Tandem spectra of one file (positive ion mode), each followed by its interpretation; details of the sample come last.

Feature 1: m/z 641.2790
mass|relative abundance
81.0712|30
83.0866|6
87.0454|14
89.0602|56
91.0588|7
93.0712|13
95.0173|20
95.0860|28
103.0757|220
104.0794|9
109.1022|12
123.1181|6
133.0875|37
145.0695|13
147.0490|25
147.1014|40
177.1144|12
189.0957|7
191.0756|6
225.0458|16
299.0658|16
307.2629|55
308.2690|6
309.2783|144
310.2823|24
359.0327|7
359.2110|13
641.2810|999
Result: Small ions: 95.0860 C7H11+, 89.0602 C4H9O2+, 81.0712 C6H9+. Possible markers: 89.0602 (polyethylene glycol unit). Retention 9.4 min.

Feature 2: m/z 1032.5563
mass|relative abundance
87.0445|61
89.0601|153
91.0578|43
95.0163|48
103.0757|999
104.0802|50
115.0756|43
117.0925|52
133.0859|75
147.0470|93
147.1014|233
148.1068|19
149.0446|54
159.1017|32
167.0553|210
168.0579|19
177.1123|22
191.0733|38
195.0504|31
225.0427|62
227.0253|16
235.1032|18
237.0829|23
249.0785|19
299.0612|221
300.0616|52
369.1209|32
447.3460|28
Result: Small ions: 117.0925 C6H13O2+, 89.0601 C4H9O2+, 87.0445 C4H7O2+. Possible markers: 89.0601 (polyethylene glycol unit). Retention 9.0 min.

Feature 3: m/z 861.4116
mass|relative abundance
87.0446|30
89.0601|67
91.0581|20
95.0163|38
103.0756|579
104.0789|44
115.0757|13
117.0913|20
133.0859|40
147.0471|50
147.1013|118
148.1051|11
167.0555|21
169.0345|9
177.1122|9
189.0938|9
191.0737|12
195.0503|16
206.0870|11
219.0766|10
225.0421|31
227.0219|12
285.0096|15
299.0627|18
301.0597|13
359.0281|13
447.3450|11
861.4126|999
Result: Small ions: 89.0601 C4H9O2+, 87.0446 C4H7O2+. Retention 9.2 min.

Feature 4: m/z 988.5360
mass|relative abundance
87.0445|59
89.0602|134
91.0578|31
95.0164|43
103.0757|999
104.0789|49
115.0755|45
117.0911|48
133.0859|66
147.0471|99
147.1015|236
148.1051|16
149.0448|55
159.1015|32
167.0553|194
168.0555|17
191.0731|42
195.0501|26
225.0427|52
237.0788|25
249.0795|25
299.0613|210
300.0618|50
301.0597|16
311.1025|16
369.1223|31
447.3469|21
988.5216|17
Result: Small ions: 89.0602 C4H9O2+, 87.0445 C4H7O2+. Retention 9.1 min.

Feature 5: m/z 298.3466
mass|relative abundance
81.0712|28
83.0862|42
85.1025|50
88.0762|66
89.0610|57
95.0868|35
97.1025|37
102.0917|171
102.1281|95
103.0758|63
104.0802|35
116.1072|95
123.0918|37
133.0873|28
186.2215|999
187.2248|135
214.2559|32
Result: Ranked ion formulas (unconfirmed): C20H44N+, score 0.54. If C20H44N+: fragments: 186.2215 C12H28N+, 102.1281 C6H16N+, 85.1025 C6H13+, 83.0862 C6H11+. Retention 8.7 min.

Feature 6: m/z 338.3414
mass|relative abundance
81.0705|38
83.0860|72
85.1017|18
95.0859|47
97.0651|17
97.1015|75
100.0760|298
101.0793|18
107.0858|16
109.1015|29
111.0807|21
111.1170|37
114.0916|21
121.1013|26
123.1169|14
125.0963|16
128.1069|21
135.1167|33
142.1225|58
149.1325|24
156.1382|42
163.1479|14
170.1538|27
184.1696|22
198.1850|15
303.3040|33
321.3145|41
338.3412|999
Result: Assigned ions: 100.0760 C5H10NO+, 97.1015 C7H13+. Ion C22H44NO+, likely [M+H]+ of C22H43NO; structure open. Class: Fatty Acyls. Estimated probability 0.88. Retention 9.2 min.

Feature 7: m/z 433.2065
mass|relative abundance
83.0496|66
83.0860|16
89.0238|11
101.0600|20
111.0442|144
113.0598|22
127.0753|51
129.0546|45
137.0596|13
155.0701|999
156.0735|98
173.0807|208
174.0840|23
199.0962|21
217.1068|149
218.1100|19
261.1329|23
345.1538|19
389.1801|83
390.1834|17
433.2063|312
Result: Main product ions: 389.1801 C18H29O9+, 217.1068 C10H17O5+, 129.0546 C6H9O3+, 127.0753 C7H11O2+, 111.0442 C6H7O2+, 83.0496 C5H7O+. Tentatively 1,4,7,14,17,20-hexaoxacyclohexacosane-8,13,21,26-tetrone, O=C1CCCCC(=O)OCCOCCOC(=O)CCCCC(=O)OCCOCCO1 (C20H32O10, [M+H]+). Class: Carboxylic acids and derivatives. Estimated probability 0.67. Retention 9.3 min.
Structure candidates for C20H32O10 [M+H]+, most likely first: 1,4,7,14,17,20-hexaoxacyclohexacosane-8,13,21,26-tetrone, O=C1CCCCC(=O)OCCOCCOC(=O)CCCCC(=O)OCCOCCO1, p=0.67 | something else, p=0.33

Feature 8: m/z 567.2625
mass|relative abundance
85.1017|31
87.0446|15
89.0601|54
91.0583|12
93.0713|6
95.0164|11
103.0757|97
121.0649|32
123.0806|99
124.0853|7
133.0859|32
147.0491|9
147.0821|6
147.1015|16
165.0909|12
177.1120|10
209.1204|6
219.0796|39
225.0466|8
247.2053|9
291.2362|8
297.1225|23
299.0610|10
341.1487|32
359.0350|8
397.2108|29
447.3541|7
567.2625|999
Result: Ranked ion formulas (unconfirmed): C29H45O7P2+, score 0.22. Small ions: 89.0601 C4H9O2+, 87.0446 C4H7O2+, 85.1017 C6H13+. Possible markers: 89.0601 (polyethylene glycol unit). Retention 8.8 min.

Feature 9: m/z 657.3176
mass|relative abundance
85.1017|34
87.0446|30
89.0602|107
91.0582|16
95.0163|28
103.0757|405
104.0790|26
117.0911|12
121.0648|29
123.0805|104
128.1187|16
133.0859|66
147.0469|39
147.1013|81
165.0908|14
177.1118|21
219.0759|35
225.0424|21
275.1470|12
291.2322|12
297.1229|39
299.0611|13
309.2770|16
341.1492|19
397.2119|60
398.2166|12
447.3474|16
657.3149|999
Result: Small ions: 89.0602 C4H9O2+, 87.0446 C4H7O2+, 85.1017 C6H13+. Possible markers: 89.0602 (polyethylene glycol unit). Retention 8.7 min.

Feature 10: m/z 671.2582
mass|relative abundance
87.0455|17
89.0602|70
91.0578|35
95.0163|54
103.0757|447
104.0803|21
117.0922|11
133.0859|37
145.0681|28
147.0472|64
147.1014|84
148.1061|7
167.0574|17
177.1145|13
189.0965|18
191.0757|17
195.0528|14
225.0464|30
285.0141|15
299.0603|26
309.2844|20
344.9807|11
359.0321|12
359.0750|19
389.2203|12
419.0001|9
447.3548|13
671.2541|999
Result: Small ions: 89.0602 C4H9O2+. Possible markers: 89.0602 (polyethylene glycol unit). Retention 8.7 min.

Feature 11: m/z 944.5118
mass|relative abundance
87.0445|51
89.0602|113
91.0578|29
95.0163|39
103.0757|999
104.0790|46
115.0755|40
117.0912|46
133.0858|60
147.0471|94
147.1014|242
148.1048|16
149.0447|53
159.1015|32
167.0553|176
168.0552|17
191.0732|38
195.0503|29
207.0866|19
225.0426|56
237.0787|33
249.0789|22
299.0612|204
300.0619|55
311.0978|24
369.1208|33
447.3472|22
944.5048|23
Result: Small ions: 89.0602 C4H9O2+, 87.0445 C4H7O2+. Retention 9.1 min.

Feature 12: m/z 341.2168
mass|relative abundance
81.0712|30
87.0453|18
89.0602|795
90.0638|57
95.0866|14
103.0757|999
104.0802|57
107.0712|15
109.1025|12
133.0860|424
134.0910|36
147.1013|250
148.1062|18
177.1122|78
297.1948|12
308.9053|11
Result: Assigned ions: 103.0757 C5H11O2+, 89.0602 C4H9O2+. Tentatively COCCOCCOCCOCCOCCOCCOCCO or a related isomer (C15H32O8, [M+H]+). Class: Organooxygen compounds. Estimated probability 0.52. Retention 8.8 min.
Structure candidates for C15H32O8 [M+H]+, most likely first: COCCOCCOCCOCCOCCOCCOCCO, p=0.41 | something else, p=0.59

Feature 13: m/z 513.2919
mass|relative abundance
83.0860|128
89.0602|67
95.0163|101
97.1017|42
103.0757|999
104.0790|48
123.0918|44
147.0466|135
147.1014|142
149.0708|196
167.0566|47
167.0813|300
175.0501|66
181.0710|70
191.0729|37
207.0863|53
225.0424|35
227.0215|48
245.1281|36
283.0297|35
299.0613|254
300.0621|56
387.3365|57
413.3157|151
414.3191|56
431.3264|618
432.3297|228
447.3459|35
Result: Small ions: 89.0602 C4H9O2+, 83.0860 C6H11+. Retention 8.6 min.

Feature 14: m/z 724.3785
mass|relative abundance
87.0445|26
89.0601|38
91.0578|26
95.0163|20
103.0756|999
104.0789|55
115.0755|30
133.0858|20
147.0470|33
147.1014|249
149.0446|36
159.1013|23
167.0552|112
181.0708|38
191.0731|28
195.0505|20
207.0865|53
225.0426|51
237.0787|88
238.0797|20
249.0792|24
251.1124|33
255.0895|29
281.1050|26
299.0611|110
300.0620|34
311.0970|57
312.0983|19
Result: Ranked ion formulas (unconfirmed): C33H58NO16+, score 0.09. Retention 9.3 min.

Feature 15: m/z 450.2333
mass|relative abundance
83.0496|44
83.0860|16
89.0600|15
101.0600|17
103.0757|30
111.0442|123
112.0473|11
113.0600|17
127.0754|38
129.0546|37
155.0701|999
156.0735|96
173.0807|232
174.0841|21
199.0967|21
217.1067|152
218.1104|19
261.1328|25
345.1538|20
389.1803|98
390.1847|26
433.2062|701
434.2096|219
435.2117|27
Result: Main product ions: 433.2062 C20H33O10+, 389.1803 C18H29O9+, 217.1067 C10H17O5+, 111.0442 C6H7O2+. Likely 1,4,7,14,17,20-hexaoxacyclohexacosane-8,13,21,26-tetrone, O=C1CCCCC(=O)OCCOCCOC(=O)CCCCC(=O)OCCOCCO1 (C20H32O10, [M+NH4]+). Class: Carboxylic acids and derivatives. Estimated probability 0.74. Retention 8.8 min.
Structure candidates for C20H32O10 [M+NH4]+, most likely first: 1,4,7,14,17,20-hexaoxacyclohexacosane-8,13,21,26-tetrone, O=C1CCCCC(=O)OCCOCCOC(=O)CCCCC(=O)OCCOCCO1, p=0.74 | something else, p=0.26

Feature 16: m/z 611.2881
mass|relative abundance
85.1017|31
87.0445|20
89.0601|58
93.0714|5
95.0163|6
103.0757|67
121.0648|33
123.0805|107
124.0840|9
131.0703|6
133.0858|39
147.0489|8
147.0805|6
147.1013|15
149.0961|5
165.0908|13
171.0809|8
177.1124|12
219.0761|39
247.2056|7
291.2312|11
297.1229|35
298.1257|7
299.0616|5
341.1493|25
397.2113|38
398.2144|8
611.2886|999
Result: Small ions: 89.0601 C4H9O2+, 87.0445 C4H7O2+, 85.1017 C6H13+. Possible markers: 89.0601 (polyethylene glycol unit). Retention 8.7 min.

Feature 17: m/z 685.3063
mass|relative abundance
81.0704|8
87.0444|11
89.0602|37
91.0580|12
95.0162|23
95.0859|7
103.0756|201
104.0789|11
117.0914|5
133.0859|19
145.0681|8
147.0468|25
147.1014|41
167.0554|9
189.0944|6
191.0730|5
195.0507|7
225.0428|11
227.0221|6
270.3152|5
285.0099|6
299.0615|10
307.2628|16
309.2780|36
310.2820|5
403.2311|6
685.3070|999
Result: Small ions: 89.0602 C4H9O2+, 87.0444 C4H7O2+. Possible markers: 89.0602 (polyethylene glycol unit). Retention 9.4 min.

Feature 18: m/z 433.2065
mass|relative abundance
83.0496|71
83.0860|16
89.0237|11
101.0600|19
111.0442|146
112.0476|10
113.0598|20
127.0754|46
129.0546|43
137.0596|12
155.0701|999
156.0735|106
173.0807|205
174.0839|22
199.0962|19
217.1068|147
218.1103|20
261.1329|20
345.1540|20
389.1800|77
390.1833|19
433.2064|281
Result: Main product ions: 389.1800 C18H29O9+, 217.1068 C10H17O5+, 111.0442 C6H7O2+, 83.0496 C5H7O+. Tentatively 1,4,7,14,17,20-hexaoxacyclohexacosane-8,13,21,26-tetrone, O=C1CCCCC(=O)OCCOCCOC(=O)CCCCC(=O)OCCOCCO1 (C20H32O10, [M+H]+). Class: Carboxylic acids and derivatives. Estimated probability 0.67. Retention 8.6 min.
Structure candidates for C20H32O10 [M+H]+, most likely first: 1,4,7,14,17,20-hexaoxacyclohexacosane-8,13,21,26-tetrone, O=C1CCCCC(=O)OCCOCCOC(=O)CCCCC(=O)OCCOCCO1, p=0.67 | something else, p=0.33

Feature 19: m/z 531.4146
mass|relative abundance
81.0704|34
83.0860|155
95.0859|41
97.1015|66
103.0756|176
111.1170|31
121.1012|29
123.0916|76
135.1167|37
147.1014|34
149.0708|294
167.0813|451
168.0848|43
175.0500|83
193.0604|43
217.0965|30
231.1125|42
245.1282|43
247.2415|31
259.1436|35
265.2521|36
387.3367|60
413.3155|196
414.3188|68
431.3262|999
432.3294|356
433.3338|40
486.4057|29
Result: Main product ions: 431.3262 C26H43N2O3+, 413.3155 C26H41N2O2+, 167.0813 C8H11N2O2+, 149.0708 C8H9N2O+. Ion C32H55N2O4+, likely [M+H]+ of C32H54N2O4; structure open. Estimated probability 0.89. Retention 8.6 min.

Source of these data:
Organism or sample type: Homo sapiens
Instrument: Q Exactive
Study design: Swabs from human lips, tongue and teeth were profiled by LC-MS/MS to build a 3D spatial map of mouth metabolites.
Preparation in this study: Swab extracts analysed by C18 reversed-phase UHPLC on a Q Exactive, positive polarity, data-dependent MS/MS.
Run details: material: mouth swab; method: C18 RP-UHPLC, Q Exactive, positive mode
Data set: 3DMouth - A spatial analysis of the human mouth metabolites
Keywords: Human, Swab, Mouth, Teeth
Repository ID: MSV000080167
